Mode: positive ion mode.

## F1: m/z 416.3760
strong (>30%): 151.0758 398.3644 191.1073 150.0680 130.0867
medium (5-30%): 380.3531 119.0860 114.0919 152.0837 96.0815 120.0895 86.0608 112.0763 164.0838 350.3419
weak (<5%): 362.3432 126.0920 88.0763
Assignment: By mass alone: 130.0867 C6H12NO2+, 119.0860 C9H11+, 114.0919 C6H12NO+, 112.0763 C6H10NO+, 96.0815 C6H10N+, 86.0608 C4H8NO+. Formula: undetermined. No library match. RT 805 s.

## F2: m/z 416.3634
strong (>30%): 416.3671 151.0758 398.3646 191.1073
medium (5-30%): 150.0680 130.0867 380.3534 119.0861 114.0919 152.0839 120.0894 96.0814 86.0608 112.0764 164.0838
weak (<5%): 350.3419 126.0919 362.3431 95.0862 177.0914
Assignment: By mass alone: 130.0867 C6H12NO2+, 119.0861 C9H11+, 114.0919 C6H12NO+, 112.0764 C6H10NO+, 96.0814 C6H10N+, 86.0608 C4H8NO+. Formula: undetermined. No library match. RT 805 s.

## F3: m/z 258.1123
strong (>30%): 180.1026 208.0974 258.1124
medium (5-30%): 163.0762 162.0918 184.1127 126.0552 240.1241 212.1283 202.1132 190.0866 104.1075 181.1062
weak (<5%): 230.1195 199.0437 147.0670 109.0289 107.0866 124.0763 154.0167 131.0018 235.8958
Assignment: Mass differences fit C2H2O3 to 184.1127. Composition C15H16NO3+; not identified further. RT 805 s.

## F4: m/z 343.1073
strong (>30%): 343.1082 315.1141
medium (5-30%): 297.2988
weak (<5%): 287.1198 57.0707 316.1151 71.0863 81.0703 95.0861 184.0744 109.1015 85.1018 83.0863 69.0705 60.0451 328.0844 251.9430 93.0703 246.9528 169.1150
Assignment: Mass differences fit CO to 315.1141. By mass alone: 109.1015 C8H13+, 95.0861 C7H11+, 85.1018 C6H13+, 83.0863 C6H11+, 81.0703 C6H9+, 71.0863 C5H11+, 69.0705 C5H9+, 57.0707 C4H9+. Candidate ion formulas, none certain: C21H15N2O3+ (score 0.65, explains 67%); C12H25O7P2+ (score 0.31, explains 70%). If right, neutral C21H14N2O3, [M+H]+. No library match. RT 805 s.

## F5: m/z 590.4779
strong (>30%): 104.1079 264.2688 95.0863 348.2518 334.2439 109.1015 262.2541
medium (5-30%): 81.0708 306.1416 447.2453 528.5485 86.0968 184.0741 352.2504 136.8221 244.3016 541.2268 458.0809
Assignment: Best ion formula, uncertain: C36H64NO5+. (p = 0.55). RT 805 s.

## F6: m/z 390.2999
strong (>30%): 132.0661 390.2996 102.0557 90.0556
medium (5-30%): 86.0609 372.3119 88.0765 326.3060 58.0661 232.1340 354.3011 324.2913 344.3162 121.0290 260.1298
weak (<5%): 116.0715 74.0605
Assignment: By mass alone: 132.0661 C5H10NO3+, 102.0557 C4H8NO2+, 90.0556 C3H8NO2+, 88.0765 C4H10NO+, 86.0609 C4H8NO+. Candidate ion formulas, none certain: C24H40NO3+ (score 0.89, explains 74%). If right, neutral C24H39NO3, [M+H]+. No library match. RT 806 s.

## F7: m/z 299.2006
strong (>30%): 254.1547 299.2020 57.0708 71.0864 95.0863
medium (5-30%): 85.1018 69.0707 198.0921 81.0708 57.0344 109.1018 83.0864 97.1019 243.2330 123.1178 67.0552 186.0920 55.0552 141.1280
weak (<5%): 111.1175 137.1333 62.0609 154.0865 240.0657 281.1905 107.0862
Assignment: Best ion formula, uncertain: C20H27O2+. (p = 0.82). RT 806 s.

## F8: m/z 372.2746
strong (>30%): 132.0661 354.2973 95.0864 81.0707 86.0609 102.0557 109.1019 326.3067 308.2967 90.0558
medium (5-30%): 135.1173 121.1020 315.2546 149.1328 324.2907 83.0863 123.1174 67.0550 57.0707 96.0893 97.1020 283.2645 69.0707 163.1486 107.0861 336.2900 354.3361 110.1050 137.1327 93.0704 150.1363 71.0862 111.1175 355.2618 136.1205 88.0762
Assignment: Best ion formula, uncertain: C20H38NO5+. (p = 0.82). RT 807 s.

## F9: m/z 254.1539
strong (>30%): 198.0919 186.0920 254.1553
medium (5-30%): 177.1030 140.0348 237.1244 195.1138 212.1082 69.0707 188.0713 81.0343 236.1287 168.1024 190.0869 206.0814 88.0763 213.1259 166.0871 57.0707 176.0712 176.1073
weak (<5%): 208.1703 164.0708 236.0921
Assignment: Mass differences fit C3H6 to 212.1082, C4H8 to 198.0919, C5H8 to 186.0920. Ion C17H20NO+, likely [M+H]+ of C17H19NO; structure open. (p = 0.86). RT 807 s.

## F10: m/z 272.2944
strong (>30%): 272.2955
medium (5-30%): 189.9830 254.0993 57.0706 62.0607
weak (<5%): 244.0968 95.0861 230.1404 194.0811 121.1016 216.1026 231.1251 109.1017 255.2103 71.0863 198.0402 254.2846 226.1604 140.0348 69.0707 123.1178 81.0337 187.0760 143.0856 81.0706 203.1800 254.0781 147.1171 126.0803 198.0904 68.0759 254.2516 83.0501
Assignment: Mass differences fit H2O to 254.2846. Best ion formula, uncertain: C17H38NO+. RT 808 s.

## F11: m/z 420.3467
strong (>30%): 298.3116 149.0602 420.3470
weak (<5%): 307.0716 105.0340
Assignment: Best ion formula, uncertain: C26H46NO3+. (p = 0.60). RT 808 s.

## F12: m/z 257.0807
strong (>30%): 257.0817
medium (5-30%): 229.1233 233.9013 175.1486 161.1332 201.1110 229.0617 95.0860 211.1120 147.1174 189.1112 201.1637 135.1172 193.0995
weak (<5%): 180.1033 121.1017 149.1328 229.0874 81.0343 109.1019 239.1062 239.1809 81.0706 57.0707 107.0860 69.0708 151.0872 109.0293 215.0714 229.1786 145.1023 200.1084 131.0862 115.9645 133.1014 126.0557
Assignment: Mass differences fit CO to 229.0874, C2H2O to 215.0714. Best ion formula, uncertain: C15H13O4+. The call may need more than this one scan. RT 808 s.

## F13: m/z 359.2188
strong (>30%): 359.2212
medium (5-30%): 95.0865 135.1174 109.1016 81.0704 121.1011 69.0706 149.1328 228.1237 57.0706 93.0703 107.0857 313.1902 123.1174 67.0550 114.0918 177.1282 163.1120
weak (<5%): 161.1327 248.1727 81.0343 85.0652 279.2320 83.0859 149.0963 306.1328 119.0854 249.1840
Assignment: Best ion formula, uncertain: C20H32NaO4+. (p = 0.61). RT 808 s.

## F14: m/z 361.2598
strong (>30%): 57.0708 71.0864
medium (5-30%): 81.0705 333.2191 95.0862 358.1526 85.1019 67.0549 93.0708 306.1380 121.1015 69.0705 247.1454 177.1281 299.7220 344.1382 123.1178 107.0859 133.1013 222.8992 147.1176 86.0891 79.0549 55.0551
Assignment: By mass alone: 121.1015 C9H13+, 95.0862 C7H11+, 93.0708 C7H9+, 85.1019 C6H13+, 81.0705 C6H9+, 71.0864 C5H11+, 69.0705 C5H9+, 67.0549 C5H7+. Formula: undetermined. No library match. RT 810 s.

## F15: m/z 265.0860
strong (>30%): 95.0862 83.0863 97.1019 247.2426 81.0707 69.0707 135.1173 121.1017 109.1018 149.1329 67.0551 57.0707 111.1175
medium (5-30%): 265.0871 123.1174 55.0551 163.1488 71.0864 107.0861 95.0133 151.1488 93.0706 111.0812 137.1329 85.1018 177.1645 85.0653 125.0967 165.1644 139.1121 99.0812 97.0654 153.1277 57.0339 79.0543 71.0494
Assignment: By mass alone: 121.1017 C9H13+, 109.1018 C8H13+, 97.1019 C7H13+, 95.0862 C7H11+, 83.0863 C6H11+, 81.0707 C6H9+, 69.0707 C5H9+, 67.0551 C5H7+. Formula: undetermined. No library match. RT 810 s.

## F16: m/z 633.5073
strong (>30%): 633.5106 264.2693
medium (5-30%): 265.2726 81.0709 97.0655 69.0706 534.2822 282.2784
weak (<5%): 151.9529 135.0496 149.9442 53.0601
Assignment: By mass alone: 97.0655 C6H9O+, 69.0706 C5H9+. Formula: undetermined. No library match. RT 810 s.

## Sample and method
Source given for the study: cereal vinegar sediment (food)
Mass spectrometer: Q Exactive HF-X
Extract: 80% methanol
Material: cereal vinegar sediment
Method: positive mode, HSS T3, Q Exactive HF-X
Title: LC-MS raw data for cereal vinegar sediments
